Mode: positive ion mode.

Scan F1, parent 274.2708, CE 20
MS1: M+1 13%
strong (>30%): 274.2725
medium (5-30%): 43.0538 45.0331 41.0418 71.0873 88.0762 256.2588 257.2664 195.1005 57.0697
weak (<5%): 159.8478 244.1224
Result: Ion formula C16H36NO2+; adduct and structure open. This scan alone may not settle the call. Eluted at 20.9 min.

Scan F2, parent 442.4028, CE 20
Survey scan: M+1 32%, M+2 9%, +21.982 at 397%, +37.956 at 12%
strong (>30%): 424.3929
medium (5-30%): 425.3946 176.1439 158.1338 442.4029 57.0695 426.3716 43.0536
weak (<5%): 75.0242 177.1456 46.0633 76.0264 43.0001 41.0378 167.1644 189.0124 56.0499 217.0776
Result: Mass differences fit H2O to 424.3929. Fragments with one fitting formula: 57.0695 C4H9+, 43.0536 C3H7+. Ranked ion formulas (unconfirmed): C27H56NOS+, score 0.18. Eluted at 20.9 min.

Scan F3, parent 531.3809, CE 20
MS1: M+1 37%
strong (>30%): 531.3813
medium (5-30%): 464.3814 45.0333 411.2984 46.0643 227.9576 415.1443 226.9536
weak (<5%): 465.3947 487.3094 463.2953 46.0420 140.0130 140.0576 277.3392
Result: Fragments with one fitting formula: 46.0643 C2H8N+, 45.0333 C2H5O+. Eluted at 20.9 min.

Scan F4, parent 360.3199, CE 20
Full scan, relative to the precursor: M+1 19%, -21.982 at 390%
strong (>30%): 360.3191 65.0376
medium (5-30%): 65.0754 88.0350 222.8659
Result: Ion C22H43NNaO+, likely [M+Na]+ of C22H43NO; structure open. This ion alone may not settle the call. Confidence 0.89. Eluted at 20.8 min.
Peak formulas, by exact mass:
  360.3191 C22H43NNaO+ precursor
  65.0376 C5H5+

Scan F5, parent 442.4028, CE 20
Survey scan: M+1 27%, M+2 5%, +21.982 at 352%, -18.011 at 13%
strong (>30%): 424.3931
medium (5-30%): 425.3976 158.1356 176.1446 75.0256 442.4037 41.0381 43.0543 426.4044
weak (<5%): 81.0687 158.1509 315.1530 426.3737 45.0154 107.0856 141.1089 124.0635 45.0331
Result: Mass differences fit H2O to 424.3931. Fragments with one fitting formula: 43.0543 C3H7+, 41.0381 C3H5+. Ranked ion formulas (unconfirmed): C27H56NOS+, score 0.23. Eluted at 20.8 min.

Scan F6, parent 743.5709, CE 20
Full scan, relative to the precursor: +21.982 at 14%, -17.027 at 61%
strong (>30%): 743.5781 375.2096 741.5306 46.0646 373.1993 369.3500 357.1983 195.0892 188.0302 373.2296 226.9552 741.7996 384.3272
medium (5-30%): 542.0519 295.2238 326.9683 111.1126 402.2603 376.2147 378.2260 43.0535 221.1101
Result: Fragments with one fitting formula: 46.0646 C2H8N+, 43.0535 C3H7+. Eluted at 20.9 min.

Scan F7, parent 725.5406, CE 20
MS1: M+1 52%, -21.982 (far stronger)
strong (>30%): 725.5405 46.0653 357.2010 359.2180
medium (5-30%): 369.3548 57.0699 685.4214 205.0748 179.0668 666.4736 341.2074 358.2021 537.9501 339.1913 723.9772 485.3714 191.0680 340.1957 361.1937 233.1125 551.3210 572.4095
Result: Fragments with one fitting formula: 57.0699 C4H9+, 46.0653 C2H8N+. Eluted at 20.9 min.

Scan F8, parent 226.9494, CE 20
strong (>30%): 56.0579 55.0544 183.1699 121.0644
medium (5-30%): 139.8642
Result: Not annotated. Eluted at 20.9 min.

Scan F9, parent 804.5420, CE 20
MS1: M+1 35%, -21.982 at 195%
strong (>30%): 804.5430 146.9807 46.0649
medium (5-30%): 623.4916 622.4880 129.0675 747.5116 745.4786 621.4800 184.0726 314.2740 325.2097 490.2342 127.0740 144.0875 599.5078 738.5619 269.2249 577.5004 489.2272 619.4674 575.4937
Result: Ion C44H80NNaO8P+, likely [M+Na]+ of C44H80NO8P; structure open. Class: Glycerophospholipids. This scan alone may not settle the call. Confidence 0.75. Eluted at 20.9 min.
Peak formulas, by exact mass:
  804.5430 C44H80NNaO8P+ precursor
  747.5116 C41H75NNaO7P+•
  622.4880 C35H70NNaO4P+
  619.4674 C41H63O4+
  269.2249 C20H29+
  146.9807 C2H5NaO4P+
  127.0740 C7H11O2+
  46.0649 C2H8N+

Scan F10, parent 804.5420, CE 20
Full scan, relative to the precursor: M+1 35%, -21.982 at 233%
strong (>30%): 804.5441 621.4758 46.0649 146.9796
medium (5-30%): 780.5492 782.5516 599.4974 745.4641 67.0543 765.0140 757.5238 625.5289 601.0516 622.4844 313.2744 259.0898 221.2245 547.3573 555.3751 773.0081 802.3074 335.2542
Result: Tentative composition C44H80NNaO8P+. Class: Glycerophospholipids. This scan alone may not settle the call. Confidence 0.78. Eluted at 20.9 min.
Peak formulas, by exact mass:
  804.5441 C44H80NNaO8P+ precursor
  780.5492 C44H79NO8P+
  335.2542 C19H36NaO3+
  313.2744 C22H35N+•
  221.2245 C16H29+
  67.0543 C5H7+
  46.0649 C2H8N+

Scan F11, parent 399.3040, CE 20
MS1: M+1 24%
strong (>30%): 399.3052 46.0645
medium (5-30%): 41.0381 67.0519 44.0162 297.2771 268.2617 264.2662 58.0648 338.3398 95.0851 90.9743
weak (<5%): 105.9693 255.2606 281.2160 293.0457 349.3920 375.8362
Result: Fragments with one fitting formula: 95.0851 C7H11+, 58.0648 C3H8N+, 46.0645 C2H8N+, 41.0381 C3H5+. Eluted at 20.9 min.

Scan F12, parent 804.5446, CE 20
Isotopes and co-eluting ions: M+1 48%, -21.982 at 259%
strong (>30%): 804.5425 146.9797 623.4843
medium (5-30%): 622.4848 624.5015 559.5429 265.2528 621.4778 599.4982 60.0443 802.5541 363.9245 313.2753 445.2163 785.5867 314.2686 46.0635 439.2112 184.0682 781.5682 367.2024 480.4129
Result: Tentative composition C44H80NNaO8P+. Eluted at 20.9 min.

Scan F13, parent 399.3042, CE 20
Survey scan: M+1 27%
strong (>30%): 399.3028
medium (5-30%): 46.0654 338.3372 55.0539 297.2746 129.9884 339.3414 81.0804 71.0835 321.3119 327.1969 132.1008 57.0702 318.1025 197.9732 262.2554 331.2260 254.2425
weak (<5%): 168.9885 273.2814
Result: Fragments with one fitting formula: 132.1008 C6H14NO2+, 55.0539 C4H7+. Eluted at 20.9 min.

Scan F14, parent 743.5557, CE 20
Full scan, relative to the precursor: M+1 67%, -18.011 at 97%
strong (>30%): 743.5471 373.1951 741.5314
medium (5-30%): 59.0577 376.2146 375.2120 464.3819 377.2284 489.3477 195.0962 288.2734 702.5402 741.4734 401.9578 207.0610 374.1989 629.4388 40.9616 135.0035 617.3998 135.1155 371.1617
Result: Fragments with one fitting formula: 135.1155 C10H15+. Eluted at 20.9 min.

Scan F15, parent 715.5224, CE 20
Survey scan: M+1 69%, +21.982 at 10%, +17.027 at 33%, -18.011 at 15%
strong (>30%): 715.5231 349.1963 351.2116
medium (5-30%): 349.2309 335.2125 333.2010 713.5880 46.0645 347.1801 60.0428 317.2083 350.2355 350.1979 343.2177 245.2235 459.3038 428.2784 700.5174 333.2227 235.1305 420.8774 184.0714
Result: Fragments with one fitting formula: 46.0645 C2H8N+. Ranked ion formulas (unconfirmed): C39H75N2O7S+, score 0.11. Eluted at 20.9 min.

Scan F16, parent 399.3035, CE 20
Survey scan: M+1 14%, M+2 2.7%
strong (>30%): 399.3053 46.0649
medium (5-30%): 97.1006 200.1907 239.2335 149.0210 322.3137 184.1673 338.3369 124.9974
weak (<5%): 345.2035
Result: Fragments with one fitting formula: 97.1006 C7H13+, 46.0649 C2H8N+. Eluted at 20.9 min.

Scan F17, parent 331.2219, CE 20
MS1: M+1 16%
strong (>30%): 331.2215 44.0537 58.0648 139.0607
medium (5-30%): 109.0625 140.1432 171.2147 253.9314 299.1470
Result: Fragments with one fitting formula: 139.0607 C5H7N4O+, 58.0648 C3H8N+. Eluted at 20.9 min.

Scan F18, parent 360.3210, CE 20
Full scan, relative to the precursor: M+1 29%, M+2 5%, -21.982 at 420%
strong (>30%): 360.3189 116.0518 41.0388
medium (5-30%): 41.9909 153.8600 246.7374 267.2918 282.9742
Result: Tentative composition C22H43NNaO+. This ion alone may not settle the call. Eluted at 20.9 min.

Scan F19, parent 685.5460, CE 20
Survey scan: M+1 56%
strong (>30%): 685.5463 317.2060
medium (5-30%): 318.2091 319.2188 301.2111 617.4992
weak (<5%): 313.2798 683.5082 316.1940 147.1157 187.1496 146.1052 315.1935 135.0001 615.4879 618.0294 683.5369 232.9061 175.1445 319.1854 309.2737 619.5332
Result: Ion C45H74NaO3+, likely [M+Na]+ of C45H74O3; structure open. Class: Steroids and steroid derivatives. This scan alone may not settle the call. Confidence 0.76. Eluted at 20.9 min.
Peak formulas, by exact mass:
  685.5463 C45H74NaO3+ precursor
  317.2060 C18H30NaO3+
  315.1935 C20H27O3+
  301.2111 C18H30NaO2+
  147.1157 C11H15+

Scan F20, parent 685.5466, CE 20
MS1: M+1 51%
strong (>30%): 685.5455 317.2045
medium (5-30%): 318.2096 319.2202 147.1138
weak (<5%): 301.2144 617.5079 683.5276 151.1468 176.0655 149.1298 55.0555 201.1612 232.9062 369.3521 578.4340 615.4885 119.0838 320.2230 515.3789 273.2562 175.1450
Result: Tentative composition C45H74NaO3+. This scan alone may not settle the call. Eluted at 20.9 min.

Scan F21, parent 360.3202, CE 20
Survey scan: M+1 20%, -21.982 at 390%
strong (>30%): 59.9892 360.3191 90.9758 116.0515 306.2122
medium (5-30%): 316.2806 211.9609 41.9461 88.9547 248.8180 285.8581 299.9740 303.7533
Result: Ion formula C22H43NNaO+; adduct and structure open. This ion alone may not settle the call. Much of the strong signal is not assigned to this ion. Eluted at 20.9 min.

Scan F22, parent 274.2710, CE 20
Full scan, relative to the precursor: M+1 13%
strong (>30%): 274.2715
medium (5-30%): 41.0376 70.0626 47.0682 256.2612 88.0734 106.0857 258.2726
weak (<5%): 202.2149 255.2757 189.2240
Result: Tentative composition C16H36NO2+. Eluted at 20.9 min.

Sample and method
Source: Homo sapiens
Instrument: Bruker TIMS tof MS
Material: urine
Extract: FASP residue (concentrate)
Sample: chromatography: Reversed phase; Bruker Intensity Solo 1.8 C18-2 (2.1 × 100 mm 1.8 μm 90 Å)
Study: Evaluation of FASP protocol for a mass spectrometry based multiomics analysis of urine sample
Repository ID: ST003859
